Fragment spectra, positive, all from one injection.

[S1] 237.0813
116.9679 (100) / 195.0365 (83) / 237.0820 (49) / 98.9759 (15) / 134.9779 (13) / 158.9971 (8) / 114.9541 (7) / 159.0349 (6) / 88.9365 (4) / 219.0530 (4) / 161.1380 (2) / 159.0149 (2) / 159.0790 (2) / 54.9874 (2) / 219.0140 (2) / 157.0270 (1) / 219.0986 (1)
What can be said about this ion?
Likely calcium adduct ion: CaC8H21O3S+. RT = 0.9 min

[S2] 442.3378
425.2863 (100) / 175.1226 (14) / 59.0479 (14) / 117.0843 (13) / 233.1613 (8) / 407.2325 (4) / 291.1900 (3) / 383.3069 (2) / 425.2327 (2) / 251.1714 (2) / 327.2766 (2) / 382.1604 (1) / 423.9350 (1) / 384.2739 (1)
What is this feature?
Tentative composition C21H48NO8+. A better scan would help confirm this. Much of the strong signal is not assigned to this ion. RT = 0.2 min

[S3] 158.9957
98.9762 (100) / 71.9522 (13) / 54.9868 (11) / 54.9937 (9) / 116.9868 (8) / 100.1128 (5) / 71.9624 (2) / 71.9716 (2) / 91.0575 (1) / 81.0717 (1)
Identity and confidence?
Likely inorganic or metal-containing ion. RT = 0.9 min

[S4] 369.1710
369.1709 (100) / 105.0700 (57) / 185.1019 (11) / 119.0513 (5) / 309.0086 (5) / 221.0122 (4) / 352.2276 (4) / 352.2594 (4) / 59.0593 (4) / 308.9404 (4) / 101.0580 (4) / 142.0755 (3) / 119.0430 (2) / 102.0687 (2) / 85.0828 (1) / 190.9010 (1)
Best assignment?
By mass alone: 105.0700 C8H9+, 59.0593 C2H7N2+. Formula: undetermined. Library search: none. RT = 0.6 min

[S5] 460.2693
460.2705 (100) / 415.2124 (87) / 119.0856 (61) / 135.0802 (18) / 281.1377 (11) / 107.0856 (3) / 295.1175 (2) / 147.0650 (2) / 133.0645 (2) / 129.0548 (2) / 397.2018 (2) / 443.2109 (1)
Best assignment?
Mass differences fit C2H7N to 415.2124. Assigned ions: 415.2124 C24H31O6+, 281.1377 C15H21O5+, 135.0802 C9H11O+, 119.0856 C9H11+. Tentative composition C26H38NO6+. RT = 0.8 min

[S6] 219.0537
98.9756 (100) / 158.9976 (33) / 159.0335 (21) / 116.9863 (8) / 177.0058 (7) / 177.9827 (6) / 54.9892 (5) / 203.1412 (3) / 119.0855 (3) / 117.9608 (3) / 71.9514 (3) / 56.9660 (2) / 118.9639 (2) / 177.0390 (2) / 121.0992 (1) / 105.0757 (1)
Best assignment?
Likely metal adduct ion. RT = 0.9 min

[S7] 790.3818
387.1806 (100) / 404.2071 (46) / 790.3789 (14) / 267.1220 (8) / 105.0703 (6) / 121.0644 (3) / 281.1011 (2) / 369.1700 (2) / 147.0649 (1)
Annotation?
C44H56NO12+; most likely C22H26O6 as [2M+NH4]+. No structure assigned. This ion alone may not settle the call. RT = 0.6 min

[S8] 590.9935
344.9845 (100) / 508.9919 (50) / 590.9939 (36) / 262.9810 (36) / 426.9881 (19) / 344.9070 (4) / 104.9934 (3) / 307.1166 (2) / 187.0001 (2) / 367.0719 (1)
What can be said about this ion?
Likely inorganic or metal-containing ion. RT = 0.4 min

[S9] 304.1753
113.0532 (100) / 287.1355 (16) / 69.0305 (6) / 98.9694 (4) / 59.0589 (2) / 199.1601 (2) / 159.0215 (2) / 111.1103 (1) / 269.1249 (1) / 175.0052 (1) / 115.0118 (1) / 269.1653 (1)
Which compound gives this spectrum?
Tentative composition C14H26NO6+. Much of the strong signal is not assigned to this ion. RT = 0.3 min

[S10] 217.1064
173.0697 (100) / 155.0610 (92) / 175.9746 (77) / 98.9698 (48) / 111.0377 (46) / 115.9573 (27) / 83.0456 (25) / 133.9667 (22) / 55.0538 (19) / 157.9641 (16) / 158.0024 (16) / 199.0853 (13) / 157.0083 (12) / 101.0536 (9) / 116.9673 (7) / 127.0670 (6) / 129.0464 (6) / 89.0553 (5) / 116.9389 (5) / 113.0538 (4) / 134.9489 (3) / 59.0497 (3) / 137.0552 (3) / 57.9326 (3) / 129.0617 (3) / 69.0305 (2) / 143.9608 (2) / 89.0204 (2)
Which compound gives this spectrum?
Mass differences fit C6H10O5 to 55.0538. Tentative composition C10H17O5+. A better scan would help confirm this. RT = 0.2 min

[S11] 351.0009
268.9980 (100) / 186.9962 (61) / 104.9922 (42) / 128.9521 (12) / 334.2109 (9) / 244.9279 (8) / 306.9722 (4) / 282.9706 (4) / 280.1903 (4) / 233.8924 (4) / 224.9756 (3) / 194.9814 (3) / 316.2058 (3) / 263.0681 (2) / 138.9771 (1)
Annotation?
Likely salt cluster ion: C8H12O8Na5+. RT = 0.5 min

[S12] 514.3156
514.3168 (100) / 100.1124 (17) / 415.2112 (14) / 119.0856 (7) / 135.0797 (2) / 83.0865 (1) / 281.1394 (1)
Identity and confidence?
By mass alone: 119.0856 C9H11+, 100.1124 C6H14N+, 83.0865 C6H11+. Tentative formulas, best first: C30H44NO6+, score 0.45. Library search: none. RT = 0.7 min

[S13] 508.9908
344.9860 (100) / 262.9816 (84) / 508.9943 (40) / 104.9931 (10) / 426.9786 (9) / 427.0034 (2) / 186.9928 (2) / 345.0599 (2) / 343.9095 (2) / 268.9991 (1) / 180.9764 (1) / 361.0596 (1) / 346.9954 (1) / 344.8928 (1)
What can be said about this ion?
Likely inorganic or metal-containing ion. RT = 0.4 min

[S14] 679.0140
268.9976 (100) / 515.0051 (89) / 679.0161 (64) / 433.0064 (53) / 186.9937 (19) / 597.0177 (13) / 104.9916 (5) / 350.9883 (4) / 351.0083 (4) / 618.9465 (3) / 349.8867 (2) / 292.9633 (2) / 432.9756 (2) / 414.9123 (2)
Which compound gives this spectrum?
Likely salt cluster ion: C16H24O16Na9+. RT = 0.4 min

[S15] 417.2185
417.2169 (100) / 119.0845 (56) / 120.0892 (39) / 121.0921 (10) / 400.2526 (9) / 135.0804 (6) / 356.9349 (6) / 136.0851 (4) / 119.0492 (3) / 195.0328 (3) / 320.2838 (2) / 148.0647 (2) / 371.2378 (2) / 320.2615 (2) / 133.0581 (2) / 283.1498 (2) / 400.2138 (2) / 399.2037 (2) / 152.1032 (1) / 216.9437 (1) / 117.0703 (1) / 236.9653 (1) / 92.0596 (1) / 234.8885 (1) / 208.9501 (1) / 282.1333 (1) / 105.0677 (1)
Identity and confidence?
Tentative formulas, best first: C26H29N2O3+, score 0.09. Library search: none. RT = 0.7 min

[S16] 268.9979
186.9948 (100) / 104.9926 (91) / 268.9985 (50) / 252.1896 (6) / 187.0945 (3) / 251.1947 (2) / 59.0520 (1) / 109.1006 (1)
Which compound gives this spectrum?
Likely salt cluster ion: C6H9O6Na4+. RT = 0.5 min

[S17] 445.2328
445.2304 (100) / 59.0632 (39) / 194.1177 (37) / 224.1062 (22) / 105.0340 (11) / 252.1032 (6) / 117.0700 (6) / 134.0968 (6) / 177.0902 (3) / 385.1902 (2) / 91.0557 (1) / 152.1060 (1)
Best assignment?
The ion is C24H33N2O6+. This ion alone may not settle the call. RT = 0.7 min

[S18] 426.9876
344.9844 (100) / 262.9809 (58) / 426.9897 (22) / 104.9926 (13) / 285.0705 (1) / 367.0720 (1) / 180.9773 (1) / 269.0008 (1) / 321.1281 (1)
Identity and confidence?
Likely inorganic or metal-containing ion. RT = 0.4 min

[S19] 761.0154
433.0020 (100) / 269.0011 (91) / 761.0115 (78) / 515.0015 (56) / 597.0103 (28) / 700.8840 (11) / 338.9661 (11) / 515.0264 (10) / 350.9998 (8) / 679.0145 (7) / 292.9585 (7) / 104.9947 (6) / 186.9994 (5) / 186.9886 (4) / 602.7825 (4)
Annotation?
Likely salt cluster ion: C18H27O18Na10+. RT = 0.4 min

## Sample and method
Sample origin: Homo sapiens
Study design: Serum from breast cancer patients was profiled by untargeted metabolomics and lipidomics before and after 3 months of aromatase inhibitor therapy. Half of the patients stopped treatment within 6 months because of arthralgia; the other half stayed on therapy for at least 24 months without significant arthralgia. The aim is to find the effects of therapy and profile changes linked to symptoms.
Material: lipid standards
Run type: standard
Method: positive mode
Study: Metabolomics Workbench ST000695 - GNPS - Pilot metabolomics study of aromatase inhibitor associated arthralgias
